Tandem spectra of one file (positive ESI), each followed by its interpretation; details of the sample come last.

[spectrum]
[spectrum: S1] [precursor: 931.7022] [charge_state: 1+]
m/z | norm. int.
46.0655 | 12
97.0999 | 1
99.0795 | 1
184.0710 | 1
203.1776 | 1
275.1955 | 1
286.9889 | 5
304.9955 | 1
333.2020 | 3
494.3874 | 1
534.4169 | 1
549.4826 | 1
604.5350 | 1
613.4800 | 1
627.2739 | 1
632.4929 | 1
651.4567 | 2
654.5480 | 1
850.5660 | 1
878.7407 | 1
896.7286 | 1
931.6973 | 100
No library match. No formula scored well. By mass alone: 97.0999 C7H13+, 46.0655 C2H8N+.

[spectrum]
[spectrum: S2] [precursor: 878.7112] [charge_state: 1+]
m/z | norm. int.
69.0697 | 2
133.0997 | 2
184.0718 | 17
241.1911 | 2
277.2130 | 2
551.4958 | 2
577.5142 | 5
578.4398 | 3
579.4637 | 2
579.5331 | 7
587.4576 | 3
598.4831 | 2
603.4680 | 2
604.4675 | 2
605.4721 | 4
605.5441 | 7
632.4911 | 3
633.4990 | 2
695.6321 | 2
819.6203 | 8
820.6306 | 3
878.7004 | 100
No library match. No formula scored well. By mass alone: 69.0697 C5H9+.

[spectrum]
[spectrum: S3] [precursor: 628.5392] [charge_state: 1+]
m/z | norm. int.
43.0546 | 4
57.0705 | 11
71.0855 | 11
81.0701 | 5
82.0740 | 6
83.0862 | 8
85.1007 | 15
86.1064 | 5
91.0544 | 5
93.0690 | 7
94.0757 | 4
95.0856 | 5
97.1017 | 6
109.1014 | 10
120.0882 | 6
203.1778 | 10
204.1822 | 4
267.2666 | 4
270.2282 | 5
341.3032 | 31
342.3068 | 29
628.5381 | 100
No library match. No formula scored well. By mass alone: 109.1014 C8H13+, 97.1017 C7H13+, 95.0856 C7H11+, 91.0544 C7H7+, 85.1007 C6H13+, 83.0862 C6H11+, 81.0701 C6H9+, 71.0855 C5H11+, 57.0705 C4H9+, 43.0546 C3H7+.

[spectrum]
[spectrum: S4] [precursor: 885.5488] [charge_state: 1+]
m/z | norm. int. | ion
257.1872 | 3 | C16H26NaO+
283.0173 | 37 | C6H13NaO9P+
285.2198 | 5 | 
286.2228 | 2 | 
547.4677 | 4 | 
548.4720 | 3 | 
549.4816 | 2 | 
571.4767 | 2 | C32H69NaO4P+
573.4855 | 3 | 
575.4992 | 4 | 
576.5050 | 4 | 
593.4586 | 2 | C32H65O9+
594.4611 | 2 | 
595.4719 | 3 | 
596.4731 | 2 | 
597.4897 | 4 | C39H65O4+
603.5297 | 4 | 
625.5159 | 5 | 
833.7062 | 2 | 
850.6994 | 16 | 
851.7120 | 13 | 
885.5446 | 100 | precursor
C45H83NaO13P+; most likely C45H83O13P as [M+Na]+. No structure assigned. Likely class: Glycerophospholipids. Estimated probability 0.89.

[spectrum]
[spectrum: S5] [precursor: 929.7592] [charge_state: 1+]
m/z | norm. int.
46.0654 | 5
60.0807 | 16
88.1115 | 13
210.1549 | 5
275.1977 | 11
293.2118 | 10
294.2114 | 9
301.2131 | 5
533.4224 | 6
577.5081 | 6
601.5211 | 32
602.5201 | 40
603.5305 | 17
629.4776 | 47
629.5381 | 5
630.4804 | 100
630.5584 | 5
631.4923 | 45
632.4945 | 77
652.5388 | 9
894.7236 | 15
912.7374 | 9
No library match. No formula scored well. Neutral losses: H2O + NH3 to 894.7236. By mass alone: 88.1115 C5H14N+, 60.0807 C3H10N+.

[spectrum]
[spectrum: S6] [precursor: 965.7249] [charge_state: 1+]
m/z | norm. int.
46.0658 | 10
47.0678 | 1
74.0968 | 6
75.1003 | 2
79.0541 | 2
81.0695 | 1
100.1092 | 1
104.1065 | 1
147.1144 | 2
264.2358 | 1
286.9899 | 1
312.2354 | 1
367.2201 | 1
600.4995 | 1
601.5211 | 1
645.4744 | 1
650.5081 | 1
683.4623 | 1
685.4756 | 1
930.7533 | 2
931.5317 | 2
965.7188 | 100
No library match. No formula scored well. By mass alone: 104.1065 C5H14NO+, 81.0695 C6H9+, 79.0541 C6H7+, 74.0968 C4H12N+, 46.0658 C2H8N+.

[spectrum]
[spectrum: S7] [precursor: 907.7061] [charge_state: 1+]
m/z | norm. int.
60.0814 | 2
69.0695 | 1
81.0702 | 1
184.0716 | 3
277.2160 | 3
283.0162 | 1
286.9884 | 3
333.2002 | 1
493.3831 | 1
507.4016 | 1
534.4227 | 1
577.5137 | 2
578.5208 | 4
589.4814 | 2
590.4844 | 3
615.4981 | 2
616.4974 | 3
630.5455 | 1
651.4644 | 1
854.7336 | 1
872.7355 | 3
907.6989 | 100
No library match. No formula scored well. By mass alone: 81.0702 C6H9+, 69.0695 C5H9+, 60.0814 C3H10N+.

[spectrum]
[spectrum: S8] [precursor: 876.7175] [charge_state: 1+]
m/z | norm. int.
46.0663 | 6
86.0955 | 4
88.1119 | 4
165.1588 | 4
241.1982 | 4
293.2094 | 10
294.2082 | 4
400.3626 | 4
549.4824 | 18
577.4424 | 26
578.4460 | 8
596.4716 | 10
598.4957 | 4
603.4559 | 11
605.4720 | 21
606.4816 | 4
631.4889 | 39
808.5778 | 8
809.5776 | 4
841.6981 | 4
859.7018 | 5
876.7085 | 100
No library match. No formula scored well. By mass alone: 88.1119 C5H14N+, 86.0955 C5H12N+.

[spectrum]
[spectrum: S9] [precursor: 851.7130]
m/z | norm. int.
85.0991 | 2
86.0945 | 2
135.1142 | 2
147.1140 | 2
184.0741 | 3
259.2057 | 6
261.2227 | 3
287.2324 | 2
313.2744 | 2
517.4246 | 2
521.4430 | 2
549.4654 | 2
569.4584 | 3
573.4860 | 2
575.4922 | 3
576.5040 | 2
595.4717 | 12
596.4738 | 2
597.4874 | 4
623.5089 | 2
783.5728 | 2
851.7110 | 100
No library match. No formula scored well.

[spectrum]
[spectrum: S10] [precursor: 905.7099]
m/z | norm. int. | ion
46.0658 | 5 | C2H8N+
184.0724 | 100 | C5H15NO4P+
531.3996 | 7 | 
532.4060 | 8 | 
575.5005 | 7 | 
576.5066 | 7 | 
606.5519 | 4 | 
614.4842 | 8 | 
627.5339 | 8 | 
628.5349 | 49 | 
629.5342 | 4 | 
Tentative composition C53H98N2O7P+. Estimated probability 0.62.

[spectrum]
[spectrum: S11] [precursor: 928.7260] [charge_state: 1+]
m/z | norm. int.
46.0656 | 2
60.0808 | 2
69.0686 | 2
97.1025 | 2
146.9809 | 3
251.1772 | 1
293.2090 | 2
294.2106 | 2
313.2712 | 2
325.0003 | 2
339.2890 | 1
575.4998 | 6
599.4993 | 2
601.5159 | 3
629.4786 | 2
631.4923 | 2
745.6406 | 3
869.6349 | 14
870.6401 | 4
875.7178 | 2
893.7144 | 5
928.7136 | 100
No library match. No formula scored well. By mass alone: 69.0686 C5H9+, 60.0808 C3H10N+, 46.0656 C2H8N+.

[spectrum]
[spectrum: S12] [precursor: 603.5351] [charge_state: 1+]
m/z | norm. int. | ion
57.0703 | 11 | C4H9+
67.0538 | 13 | C5H7+
69.0697 | 5 | C5H9+
70.0724 | 3 | 
71.0838 | 2 | 
81.0706 | 4 | C6H9+
83.0853 | 3 | C6H11+
95.0850 | 9 | C7H11+
105.0665 | 4 | 
109.1023 | 4 | 
111.1151 | 4 | 
123.1158 | 5 | C9H15+
137.1315 | 3 | C10H17+
149.1326 | 4 | C11H17+
151.1475 | 3 | C11H19+
161.1330 | 4 | C12H17+
246.2244 | 3 | 
263.2310 | 11 | 
341.2966 | 3 | 
369.3462 | 4 | 
490.1677 | 4 | 
603.5329 | 100 | precursor
C39H71O4+; most likely C39H72O5 as [M+H-H2O]+. No structure assigned. Estimated probability 0.88.

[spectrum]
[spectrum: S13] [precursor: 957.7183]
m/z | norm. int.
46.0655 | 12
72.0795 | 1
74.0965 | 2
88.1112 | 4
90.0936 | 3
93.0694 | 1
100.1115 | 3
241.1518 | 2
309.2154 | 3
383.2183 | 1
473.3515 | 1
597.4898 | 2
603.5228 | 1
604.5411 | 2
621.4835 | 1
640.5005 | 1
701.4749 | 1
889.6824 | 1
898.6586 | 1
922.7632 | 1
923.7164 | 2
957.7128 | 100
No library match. No formula scored well. By mass alone: 100.1115 C6H14N+, 93.0694 C7H9+, 88.1112 C5H14N+, 74.0965 C4H12N+, 72.0795 C4H10N+, 46.0655 C2H8N+.

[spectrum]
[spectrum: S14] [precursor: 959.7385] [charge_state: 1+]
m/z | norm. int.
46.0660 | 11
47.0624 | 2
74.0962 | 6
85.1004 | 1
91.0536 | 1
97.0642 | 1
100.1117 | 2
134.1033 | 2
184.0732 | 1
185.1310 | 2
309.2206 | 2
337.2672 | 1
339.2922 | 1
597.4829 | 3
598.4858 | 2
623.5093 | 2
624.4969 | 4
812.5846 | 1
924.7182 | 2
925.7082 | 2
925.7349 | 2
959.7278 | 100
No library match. No formula scored well. By mass alone: 100.1117 C6H14N+, 91.0536 C7H7+, 85.1004 C6H13+, 74.0962 C4H12N+, 46.0660 C2H8N+.

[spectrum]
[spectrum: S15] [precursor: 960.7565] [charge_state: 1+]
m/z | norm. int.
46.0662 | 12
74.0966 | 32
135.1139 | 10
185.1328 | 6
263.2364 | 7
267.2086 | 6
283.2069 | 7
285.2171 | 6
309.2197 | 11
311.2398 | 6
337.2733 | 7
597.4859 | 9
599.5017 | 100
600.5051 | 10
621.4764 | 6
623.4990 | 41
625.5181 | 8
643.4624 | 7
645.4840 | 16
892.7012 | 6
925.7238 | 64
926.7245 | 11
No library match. No formula scored well. By mass alone: 74.0966 C4H12N+, 46.0662 C2H8N+.

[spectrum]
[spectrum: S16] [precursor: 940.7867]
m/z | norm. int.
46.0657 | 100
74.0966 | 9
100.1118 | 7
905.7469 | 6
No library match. No formula scored well. By mass alone: 100.1118 C6H14N+, 74.0966 C4H12N+, 46.0657 C2H8N+.

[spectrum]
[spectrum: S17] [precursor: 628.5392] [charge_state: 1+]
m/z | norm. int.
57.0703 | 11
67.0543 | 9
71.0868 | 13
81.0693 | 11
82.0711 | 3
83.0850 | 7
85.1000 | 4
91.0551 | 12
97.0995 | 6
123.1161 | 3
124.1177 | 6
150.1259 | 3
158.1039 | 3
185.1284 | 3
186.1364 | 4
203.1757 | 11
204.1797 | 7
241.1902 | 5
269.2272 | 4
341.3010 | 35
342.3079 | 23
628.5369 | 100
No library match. No formula scored well. By mass alone: 123.1161 C9H15+, 91.0551 C7H7+, 85.1000 C6H13+, 83.0850 C6H11+, 81.0693 C6H9+, 67.0543 C5H7+, 57.0703 C4H9+. Often a marker: 91.0551 (benzyl or tropylium); isomers are possible.

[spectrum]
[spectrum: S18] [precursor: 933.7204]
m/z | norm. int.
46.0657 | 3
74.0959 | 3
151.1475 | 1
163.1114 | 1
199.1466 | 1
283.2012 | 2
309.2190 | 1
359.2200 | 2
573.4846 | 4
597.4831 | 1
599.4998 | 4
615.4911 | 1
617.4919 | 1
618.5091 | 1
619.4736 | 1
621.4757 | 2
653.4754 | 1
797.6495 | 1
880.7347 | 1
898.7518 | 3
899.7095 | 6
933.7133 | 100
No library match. No formula scored well. By mass alone: 151.1475 C11H19+, 74.0959 C4H12N+, 46.0657 C2H8N+.

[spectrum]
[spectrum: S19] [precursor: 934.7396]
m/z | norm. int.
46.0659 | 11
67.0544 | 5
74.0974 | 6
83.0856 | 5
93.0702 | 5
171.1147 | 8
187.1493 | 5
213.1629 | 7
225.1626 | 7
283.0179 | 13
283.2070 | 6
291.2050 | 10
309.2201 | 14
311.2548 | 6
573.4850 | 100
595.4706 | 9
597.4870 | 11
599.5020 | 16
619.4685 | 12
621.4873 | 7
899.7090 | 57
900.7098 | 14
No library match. No formula scored well. By mass alone: 93.0702 C7H9+, 83.0856 C6H11+, 74.0974 C4H12N+, 67.0544 C5H7+, 46.0659 C2H8N+.

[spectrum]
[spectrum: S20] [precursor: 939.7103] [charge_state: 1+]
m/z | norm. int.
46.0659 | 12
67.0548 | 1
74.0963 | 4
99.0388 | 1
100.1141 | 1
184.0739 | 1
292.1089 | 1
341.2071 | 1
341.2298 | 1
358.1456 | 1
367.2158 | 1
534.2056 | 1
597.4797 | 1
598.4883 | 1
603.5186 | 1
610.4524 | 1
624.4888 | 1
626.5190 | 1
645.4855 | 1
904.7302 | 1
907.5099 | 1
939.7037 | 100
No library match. No formula scored well. By mass alone: 74.0963 C4H12N+, 46.0659 C2H8N+.

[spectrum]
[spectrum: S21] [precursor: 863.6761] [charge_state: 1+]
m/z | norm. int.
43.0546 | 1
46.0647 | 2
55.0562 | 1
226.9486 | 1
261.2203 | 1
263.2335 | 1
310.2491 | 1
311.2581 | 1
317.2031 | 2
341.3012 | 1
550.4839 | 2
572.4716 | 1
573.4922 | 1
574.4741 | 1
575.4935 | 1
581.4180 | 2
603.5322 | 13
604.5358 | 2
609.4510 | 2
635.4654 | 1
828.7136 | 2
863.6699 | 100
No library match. No formula scored well. By mass alone: 46.0647 C2H8N+, 43.0546 C3H7+.

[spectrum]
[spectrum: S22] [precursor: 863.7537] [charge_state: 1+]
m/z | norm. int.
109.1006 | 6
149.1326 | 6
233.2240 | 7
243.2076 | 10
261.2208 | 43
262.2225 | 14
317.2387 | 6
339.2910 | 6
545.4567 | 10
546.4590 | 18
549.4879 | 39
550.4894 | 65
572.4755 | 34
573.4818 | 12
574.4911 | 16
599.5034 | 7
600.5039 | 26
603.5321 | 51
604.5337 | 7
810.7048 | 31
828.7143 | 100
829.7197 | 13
Tentative composition C53H100NO7+.

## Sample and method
Sample origin: Homo sapiens
Instrument: 6545 Q-TOF LC/MS
Study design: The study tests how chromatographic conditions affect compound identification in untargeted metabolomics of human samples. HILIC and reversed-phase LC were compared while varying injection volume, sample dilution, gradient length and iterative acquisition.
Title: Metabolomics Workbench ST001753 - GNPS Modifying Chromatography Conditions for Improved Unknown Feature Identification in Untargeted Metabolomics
